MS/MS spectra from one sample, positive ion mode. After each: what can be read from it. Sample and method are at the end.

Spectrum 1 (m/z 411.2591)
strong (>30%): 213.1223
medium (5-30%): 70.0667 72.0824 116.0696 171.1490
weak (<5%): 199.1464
Likely CC(C)C(N)C(=O)NC(C(=O)N1CCCC1C(=O)N1CCCC1C(=O)O)C(C)C or a close isomer (C20H34N4O5, [M+H]+). Likely class: Polypeptides. Estimated probability 0.76. tR 3.2 min.
Candidates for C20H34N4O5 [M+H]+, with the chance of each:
  CC(C)C(N)C(=O)NC(C(=O)N1CCCC1C(=O)N1CCCC1C(=O)O)C(C)C 0.76
  other 0.24

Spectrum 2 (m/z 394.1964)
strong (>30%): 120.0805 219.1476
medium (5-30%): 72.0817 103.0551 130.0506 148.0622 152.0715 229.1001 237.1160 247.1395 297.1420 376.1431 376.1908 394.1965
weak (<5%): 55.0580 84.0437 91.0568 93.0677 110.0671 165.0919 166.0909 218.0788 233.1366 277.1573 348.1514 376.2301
[M+H]+ of C19H27N3O6; a weak lead is Val-Phe-Glu, CC(C)C(N)C(=O)NC(Cc1ccccc1)C(=O)NC(CCC(=O)O)C(=O)O or something close to it. Estimated probability 0.66. tR 3.2 min.
Candidates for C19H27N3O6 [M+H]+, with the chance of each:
  Val-Phe-Glu, CC(C)C(N)C(=O)NC(Cc1ccccc1)C(=O)NC(CCC(=O)O)C(=O)O 0.66
  Phe-Val-Glu, CC(C)C(NC(=O)C(N)Cc1ccccc1)C(=O)NC(CCC(=O)O)C(=O)O 0.04
  other 0.30

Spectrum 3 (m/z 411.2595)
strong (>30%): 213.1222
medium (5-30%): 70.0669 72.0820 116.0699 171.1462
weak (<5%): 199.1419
Best ion formula, uncertain: C20H35N4O5+. This spectrum alone may not be enough to confirm it. Estimated probability 0.72. tR 3.2 min.
Candidates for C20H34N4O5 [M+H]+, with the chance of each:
  CC(C)C(N)C(=O)NC(C(=O)N1CCCC1C(=O)N1CCCC1C(=O)O)C(C)C 0.39
  other 0.61

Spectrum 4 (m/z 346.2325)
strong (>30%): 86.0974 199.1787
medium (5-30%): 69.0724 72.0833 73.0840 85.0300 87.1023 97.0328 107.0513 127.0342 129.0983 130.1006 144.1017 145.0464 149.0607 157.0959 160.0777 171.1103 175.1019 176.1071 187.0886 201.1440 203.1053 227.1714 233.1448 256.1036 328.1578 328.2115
Ion formula C16H32N3O5+; adduct and structure open. A better scan would help confirm this. tR 3.2 min.

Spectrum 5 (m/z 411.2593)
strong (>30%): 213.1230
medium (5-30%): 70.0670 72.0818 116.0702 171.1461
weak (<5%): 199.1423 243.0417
Main product ions: 213.1230 C10H17N2O3+, 116.0702 C5H10NO2+, 72.0818 C4H10N+. Likely CC(C)C(N)C(=O)NC(C(=O)N1CCCC1C(=O)N1CCCC1C(=O)O)C(C)C or a close isomer (C20H34N4O5, [M+H]+). Likely class: Polypeptides. Estimated probability 0.76. tR 3.2 min.
Candidates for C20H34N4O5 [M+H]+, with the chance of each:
  CC(C)C(N)C(=O)NC(C(=O)N1CCCC1C(=O)N1CCCC1C(=O)O)C(C)C 0.76
  other 0.24

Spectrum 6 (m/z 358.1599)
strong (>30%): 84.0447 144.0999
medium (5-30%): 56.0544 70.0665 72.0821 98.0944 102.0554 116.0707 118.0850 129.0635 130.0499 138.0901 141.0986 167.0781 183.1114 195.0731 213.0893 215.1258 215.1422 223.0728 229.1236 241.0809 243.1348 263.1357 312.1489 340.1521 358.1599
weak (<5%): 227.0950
Neutral losses: H2O to 340.1521. Ion formula C15H24N3O7+; adduct and structure open. tR 3.2 min.

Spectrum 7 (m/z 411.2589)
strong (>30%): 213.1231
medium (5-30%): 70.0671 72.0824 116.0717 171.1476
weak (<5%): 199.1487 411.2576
Fragments: 213.1231 C10H17N2O3+, 116.0717 C5H10NO2+. Likely CC(C)C(N)C(=O)NC(C(=O)N1CCCC1C(=O)N1CCCC1C(=O)O)C(C)C or a close isomer (C20H34N4O5, [M+H]+). Likely class: Polypeptides. Estimated probability 0.76. tR 3.2 min.
Candidates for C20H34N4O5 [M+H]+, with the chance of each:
  CC(C)C(N)C(=O)NC(C(=O)N1CCCC1C(=O)N1CCCC1C(=O)O)C(C)C 0.76
  other 0.24

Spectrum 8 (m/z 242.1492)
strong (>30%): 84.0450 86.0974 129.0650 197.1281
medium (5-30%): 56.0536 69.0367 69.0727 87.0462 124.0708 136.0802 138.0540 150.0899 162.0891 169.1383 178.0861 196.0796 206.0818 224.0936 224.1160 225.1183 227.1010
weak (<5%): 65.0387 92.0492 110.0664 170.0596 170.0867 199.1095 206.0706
Neutral losses: CH3NO to 197.1281. Fragment formulas: 197.1281 C10H17N2O2+, 178.0861 C10H12NO2+, 138.0540 C7H8NO2+, 129.0650 C5H9N2O2+, 86.0974 C5H12N+, 84.0450 C4H6NO+. Ion C11H20N3O3+, likely [M+H]+ of C11H19N3O3; structure open. Likely class: Carboxylic acids and derivatives. Estimated probability 0.83. tR 3.3 min.
Candidates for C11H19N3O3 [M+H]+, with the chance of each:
  CC(C)CC1NC(=O)C(CCC(N)=O)NC1=O 0.55
  other 0.45

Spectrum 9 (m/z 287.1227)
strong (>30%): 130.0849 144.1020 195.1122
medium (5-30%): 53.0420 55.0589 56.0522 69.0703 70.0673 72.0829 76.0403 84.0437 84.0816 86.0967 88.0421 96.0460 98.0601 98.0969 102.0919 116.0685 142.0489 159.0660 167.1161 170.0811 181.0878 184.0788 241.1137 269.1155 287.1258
By mass alone: 102.0919 C5H12NO+, 98.0969 C6H12N+, 86.0967 C5H12N+, 84.0816 C5H10N+, 76.0403 C2H6NO2+, 69.0703 C5H9+. Commonly read as 84.0816 (lysine or pipecolate immonium), though other structures fit. Formula: undetermined. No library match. tR 3.3 min.

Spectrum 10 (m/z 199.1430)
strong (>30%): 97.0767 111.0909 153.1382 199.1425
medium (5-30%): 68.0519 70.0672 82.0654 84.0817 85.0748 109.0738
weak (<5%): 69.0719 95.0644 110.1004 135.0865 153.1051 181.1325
Neutral losses: CH2O2 to 153.1382. By mass alone: 153.1382 C9H17N2+, 97.0767 C5H9N2+, 82.0654 C5H8N+. Formula candidates: C10H19N2O2+, score 0.91. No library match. tR 3.3 min.

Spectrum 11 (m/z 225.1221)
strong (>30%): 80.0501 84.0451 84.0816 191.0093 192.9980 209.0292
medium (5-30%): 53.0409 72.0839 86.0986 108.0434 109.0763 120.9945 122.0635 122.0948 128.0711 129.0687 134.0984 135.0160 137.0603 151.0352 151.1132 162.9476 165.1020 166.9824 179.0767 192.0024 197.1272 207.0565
Neutral losses: CO to 197.1272, C2H4O2 to 165.1020. Ion formula C11H17N2O3+; adduct and structure open. A better scan would help confirm this. Much of the strong signal is not assigned to this ion. tR 3.3 min.

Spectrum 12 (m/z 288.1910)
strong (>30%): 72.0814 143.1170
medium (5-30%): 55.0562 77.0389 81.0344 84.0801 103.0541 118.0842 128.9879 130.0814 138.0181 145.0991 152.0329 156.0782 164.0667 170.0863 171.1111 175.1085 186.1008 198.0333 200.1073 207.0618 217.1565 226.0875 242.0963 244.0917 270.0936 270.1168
Peaks explained: 143.1170 C7H15N2O+, 138.0181 C6H4NO3+, 81.0344 C5H5O+, 72.0814 C4H10N+. Best ion formula, uncertain: C13H26N3O4+. Estimated probability 0.54. tR 3.3 min.
Candidates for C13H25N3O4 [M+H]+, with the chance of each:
  Ala-Val-Val, CC(N)C(=O)NC(C(=O)NC(C(=O)O)C(C)C)C(C)C 0.09
  Val-Ala-Val, CC(NC(=O)C(N)C(C)C)C(=O)NC(C(=O)O)C(C)C 0.07
  Gly-Leu-Val, CC(C)CC(NC(=O)CN)C(=O)NC(C(=O)O)C(C)C 0.05
  other 0.79

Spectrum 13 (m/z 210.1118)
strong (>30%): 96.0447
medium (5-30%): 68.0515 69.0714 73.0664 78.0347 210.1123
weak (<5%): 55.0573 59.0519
Best ion formula, uncertain: C11H16NO3+. Estimated probability 0.58. tR 3.3 min.
Candidates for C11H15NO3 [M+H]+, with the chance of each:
  6-(4-oxo-1-pyridinyl)hexanoic acid, O=C(O)CCCCCn1ccc(=O)cc1 0.11
  6-pyridin-3-yloxyhexanoic acid, O=C(O)CCCCCOc1cccnc1 0.05
  other 0.84

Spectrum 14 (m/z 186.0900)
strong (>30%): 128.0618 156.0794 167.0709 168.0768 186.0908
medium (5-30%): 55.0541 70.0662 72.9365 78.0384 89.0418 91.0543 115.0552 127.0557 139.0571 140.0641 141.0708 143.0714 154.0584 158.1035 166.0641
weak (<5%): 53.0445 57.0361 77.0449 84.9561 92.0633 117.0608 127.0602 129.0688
Neutral losses: CH2O to 156.0794. Best ion formula, uncertain: C12H12NO+. This spectrum alone may not be enough to confirm it. tR 3.4 min.

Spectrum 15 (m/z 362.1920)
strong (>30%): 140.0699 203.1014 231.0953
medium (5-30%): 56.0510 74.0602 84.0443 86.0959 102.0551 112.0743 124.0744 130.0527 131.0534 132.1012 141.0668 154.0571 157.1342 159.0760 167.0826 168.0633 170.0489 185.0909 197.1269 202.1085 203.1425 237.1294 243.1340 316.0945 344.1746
Ion C15H28N3O7+, likely [M+H]+ of C15H27N3O7; structure open. A better scan would help confirm this. Estimated probability 0.74. tR 3.4 min.
Candidates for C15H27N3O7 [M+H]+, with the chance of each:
  Thr-Glu-Leu, CC(C)CC(NC(=O)C(CCC(=O)O)NC(=O)C(N)C(C)O)C(=O)O 0.18
  Thr-Glu-Ile, CCC(C)C(NC(=O)C(CCC(=O)O)NC(=O)C(N)C(C)O)C(=O)O 0.07
  other 0.75

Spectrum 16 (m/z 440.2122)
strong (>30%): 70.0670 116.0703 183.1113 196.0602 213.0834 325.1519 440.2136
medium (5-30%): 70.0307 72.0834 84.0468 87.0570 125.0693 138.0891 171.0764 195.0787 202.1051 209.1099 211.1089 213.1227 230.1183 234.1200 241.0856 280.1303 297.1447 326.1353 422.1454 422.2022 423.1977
Neutral losses: H2O to 422.2022. Best ion formula, uncertain: C19H30N5O7+. Estimated probability 0.79. tR 3.4 min.
Candidates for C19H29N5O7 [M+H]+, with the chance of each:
  CC(C)C(NC(=O)C1CCC(=O)N1)C(=O)NC(CC(N)=O)C(=O)N1CCCC1C(=O)O (in silico) 0.10
  other 0.90

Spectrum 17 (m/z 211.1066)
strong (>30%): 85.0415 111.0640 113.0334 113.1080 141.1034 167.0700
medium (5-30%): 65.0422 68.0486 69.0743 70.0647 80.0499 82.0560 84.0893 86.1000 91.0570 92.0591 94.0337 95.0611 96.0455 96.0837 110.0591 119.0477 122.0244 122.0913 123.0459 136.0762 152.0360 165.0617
Best ion formula, uncertain: C10H15N2O3+. tR 3.4 min.

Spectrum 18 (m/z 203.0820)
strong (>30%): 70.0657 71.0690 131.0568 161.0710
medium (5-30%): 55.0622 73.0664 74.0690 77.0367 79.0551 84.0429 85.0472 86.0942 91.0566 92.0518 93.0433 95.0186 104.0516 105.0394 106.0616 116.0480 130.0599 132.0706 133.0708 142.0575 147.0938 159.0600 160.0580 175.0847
Neutral losses: C2H2O to 161.0710. Best ion formula, uncertain: C11H11N2O2+. A better scan would help confirm this. Much of the strong signal is not assigned to this ion. tR 3.5 min.

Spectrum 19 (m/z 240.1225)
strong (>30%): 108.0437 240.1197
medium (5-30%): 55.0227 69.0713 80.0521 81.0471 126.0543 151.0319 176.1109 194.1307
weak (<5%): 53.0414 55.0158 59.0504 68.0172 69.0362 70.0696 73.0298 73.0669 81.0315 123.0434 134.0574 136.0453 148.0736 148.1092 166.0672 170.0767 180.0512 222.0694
Formula candidates: C12H18NO4+, score 0.19. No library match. tR 3.5 min.

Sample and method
Source given for the study: vinegar
Acquired on: Agilent 5977B,  TripleTOF5600
Material: commercial vinegar
Dataset: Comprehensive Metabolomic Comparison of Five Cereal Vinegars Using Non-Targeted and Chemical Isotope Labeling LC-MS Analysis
